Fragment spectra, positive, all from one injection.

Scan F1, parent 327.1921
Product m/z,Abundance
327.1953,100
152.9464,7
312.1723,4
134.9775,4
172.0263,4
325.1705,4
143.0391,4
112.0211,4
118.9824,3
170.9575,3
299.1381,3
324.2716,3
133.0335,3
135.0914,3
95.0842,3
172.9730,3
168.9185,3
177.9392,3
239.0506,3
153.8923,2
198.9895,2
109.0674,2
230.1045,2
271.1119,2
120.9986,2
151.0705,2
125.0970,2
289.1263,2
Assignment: Tentative composition C19H28NaO3+. This ion alone may not settle the call. Elutes at 8.6 min.

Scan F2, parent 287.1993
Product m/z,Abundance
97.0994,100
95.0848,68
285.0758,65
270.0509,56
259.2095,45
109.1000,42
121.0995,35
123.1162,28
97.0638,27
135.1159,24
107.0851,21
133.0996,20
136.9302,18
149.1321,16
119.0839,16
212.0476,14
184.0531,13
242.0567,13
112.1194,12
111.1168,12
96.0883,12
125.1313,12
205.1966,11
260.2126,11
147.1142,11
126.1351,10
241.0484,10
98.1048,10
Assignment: By mass alone: 149.1321 C11H17+, 125.1313 C9H17+, 111.1168 C8H15+, 97.0994 C7H13+. Formula: undetermined. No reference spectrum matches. Elutes at 8.7 min.

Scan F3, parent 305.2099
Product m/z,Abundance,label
287.2038,100,
97.1001,57,C7H13+
95.0844,32,C7H11+
259.2090,29,
121.1004,22,C9H13+
109.1001,18,C8H13+
288.2069,17,
107.0844,14,C8H11+
111.1156,14,C8H15+
135.1163,13,C10H15+
97.0638,12,C6H9O+
123.1161,11,C9H15+
111.0795,7,C7H11O+
260.2141,6,
149.1314,5,C11H17+
125.0953,5,C8H13O+
119.0846,5,C9H11+
133.1011,5,
98.1033,4,
205.1948,4,C15H25+
137.1314,4,C10H17+
289.2022,4,
269.1936,4,
105.0686,4,
96.0880,4,
139.1102,4,
125.1322,3,
137.0945,3,
Assignment: Tentative composition C19H29O3+. A better scan would help confirm this. Elutes at 8.7 min.

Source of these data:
Organism or sample type: Photorhabdus or Xenorhabdus
MS platform: impact
Preparation in this study: Bacterial cultures grown in two media, extracted with methanol, analysed by LC-MS/MS on a Bruker impact qTOF.
Study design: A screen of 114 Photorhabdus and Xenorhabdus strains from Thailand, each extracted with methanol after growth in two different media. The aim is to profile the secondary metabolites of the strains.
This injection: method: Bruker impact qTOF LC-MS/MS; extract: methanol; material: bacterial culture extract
Title: PhotoXeno Thai screen
